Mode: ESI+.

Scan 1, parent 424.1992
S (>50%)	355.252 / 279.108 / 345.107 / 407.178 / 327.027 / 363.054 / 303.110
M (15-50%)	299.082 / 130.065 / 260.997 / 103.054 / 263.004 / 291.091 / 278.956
Fragments with one fitting formula: 130.065 C9H8N+, 103.054 C8H7+. Commonly read as 130.065 (indole methylene), though other structures fit. Observed at 1184 s.

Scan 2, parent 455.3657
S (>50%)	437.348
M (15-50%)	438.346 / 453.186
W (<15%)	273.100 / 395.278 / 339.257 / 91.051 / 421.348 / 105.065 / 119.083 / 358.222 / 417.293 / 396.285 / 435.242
Ion formula probably C29H47N2O2+. Observed at 1185 s.
Annotated peaks: 91.051: C2H7N2O2+; 105.065: C3H9N2O2+; 395.278: C26H37NO2+•; 437.348: C29H45N2O+ (H2O lost)

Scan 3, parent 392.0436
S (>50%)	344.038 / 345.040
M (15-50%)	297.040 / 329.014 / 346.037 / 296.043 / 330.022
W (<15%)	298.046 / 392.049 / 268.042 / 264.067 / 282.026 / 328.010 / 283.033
Neutral losses: CH2O2 to 346.037, CH4S to 344.038. Observed at 1189 s.

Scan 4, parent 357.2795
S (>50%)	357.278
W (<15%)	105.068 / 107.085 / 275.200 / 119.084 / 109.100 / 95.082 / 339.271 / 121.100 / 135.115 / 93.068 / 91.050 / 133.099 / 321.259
Ion formula probably C24H37O2+. May be an in-source fragment. Observed at 1192 s.

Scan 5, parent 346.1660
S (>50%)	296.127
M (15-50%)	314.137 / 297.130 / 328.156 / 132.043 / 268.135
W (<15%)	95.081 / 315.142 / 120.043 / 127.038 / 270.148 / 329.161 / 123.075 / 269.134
Likely formula C19H23NO5 ([M+H]+, ion C19H24NO5+). Observed at 1197 s.
Annotated peaks: 120.043: C7H6NO+; 127.038: C6H7O3+; 132.043: C8H6NO+; 270.148: C17H20NO2+ (C2H4O3 lost); 296.127: C18H18NO3+ (CH6O2 lost); 314.137: C18H20NO4+ (CH4O lost)

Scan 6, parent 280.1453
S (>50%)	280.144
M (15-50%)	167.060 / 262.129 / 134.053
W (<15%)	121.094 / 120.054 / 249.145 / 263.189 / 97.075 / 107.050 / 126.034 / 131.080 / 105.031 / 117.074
Likely formula C17H17N3O ([M+H]+, ion C17H18N3O+). Observed at 1198 s.

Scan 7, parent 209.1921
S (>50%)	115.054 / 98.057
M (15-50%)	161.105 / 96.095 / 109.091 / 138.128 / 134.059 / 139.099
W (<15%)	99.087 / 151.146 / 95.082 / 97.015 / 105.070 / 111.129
Not annotated. Observed at 1195 s.

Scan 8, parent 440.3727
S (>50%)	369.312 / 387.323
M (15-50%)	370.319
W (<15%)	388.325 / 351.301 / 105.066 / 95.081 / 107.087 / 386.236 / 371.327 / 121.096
Tentatively CC(CCC(C)(C)O)C1CCC2C3C(O)CC4CC(O)CCC4(C)C3CC(O)C12C or a related isomer (C26H46O4, [M+NH4]+). Likely class: Steroids and steroid derivatives. Observed at 1210 s.
Annotated peaks: 351.301: C26H39+ (H11NO4 lost); 369.312: C26H41O+ (H9NO3 lost); 370.319: C26H42O+•; 387.323: C26H43O2+ (2 H2O + NH3 lost)
Structure candidates for C26H46O4 [M+NH4]+, most likely first: CC(CCC(C)(C)O)C1CCC2C3C(O)CC4CC(O)CCC4(C)C3CC(O)C12C: 0.41; CCC(O)CCC(C)C1CCC2C3C(O)CC4CC(O)CCC4(C)C3CC(O)C12C: 0.10; not listed: 0.49

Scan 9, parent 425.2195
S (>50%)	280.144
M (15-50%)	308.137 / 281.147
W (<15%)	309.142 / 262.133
Likely formula C23H28N4O4 ([M+H]+, ion C23H29N4O4+). Observed at 1200 s.
Annotated peaks: 280.144: C17H18N3O+; 308.137: C18H18N3O2+
Structure candidates for C23H28N4O4 [M+H]+, most likely first: Cc1nc(C(=O)NC(C(=O)NC(C(=O)O)C(C)C)C(C)C)cc2c1[nH]c1ccccc12: 0.13; not listed: 0.87

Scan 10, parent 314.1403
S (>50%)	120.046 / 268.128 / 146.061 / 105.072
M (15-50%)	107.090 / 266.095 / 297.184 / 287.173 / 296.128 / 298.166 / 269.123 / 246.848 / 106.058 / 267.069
Likely formula C18H19NO4 ([M+H]+, ion C18H20NO4+). Observed at 1201 s.

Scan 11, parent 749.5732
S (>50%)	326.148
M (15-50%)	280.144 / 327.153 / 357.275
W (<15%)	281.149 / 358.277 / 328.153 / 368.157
Ion formula probably C48H77O6+. Another ion of the same compound would help confirm this. Observed at 1196 s.
Annotated peaks: 280.144: C19H20O2+•; 326.148: C20H22O4+•; 357.275: C24H37O2+

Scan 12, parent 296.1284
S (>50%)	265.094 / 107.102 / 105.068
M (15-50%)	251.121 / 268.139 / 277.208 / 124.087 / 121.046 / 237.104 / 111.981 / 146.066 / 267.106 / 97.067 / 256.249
Ion formula probably C18H18NO3+. Another ion of the same compound would help confirm this. Much of the strong signal is not assigned to this ion. Observed at 1201 s.

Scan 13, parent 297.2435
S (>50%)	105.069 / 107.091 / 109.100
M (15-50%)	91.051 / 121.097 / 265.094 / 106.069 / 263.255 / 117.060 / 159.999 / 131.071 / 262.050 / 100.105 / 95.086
Ion formula C18H33O3+; adduct and structure open. Much of the strong signal is not assigned to this ion. Observed at 1207 s.

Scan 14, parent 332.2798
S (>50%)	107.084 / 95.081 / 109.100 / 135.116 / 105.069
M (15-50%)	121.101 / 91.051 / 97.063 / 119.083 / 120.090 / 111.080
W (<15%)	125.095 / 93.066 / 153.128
Likely formula C18H34O4 ([M+NH4]+, ion C18H38NO4+). Observed at 1208 s.
Annotated peaks: 105.069: C8H9+; 107.084: C8H11+; 109.100: C8H13+; 111.080: C7H11O+; 121.101: C9H13+; 125.095: C8H13O+; 135.116: C10H15+; 153.128: C10H17O+

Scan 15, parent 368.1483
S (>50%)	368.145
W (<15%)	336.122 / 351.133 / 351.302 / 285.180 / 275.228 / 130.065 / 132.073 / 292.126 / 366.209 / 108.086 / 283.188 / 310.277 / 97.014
Ion formula probably C19H23NNaO5+. Observed at 1198 s.

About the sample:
Source: Paracoccus homiensis
Mass spectrometer: micrOTOF-Q II
This injection: method: C18 reverse phase, ESI positive, micrOTOF-Q II; medium: A1 liquid medium; material: bacterial culture extract; insecticidal activity class: C; extract: ethyl acetate
Data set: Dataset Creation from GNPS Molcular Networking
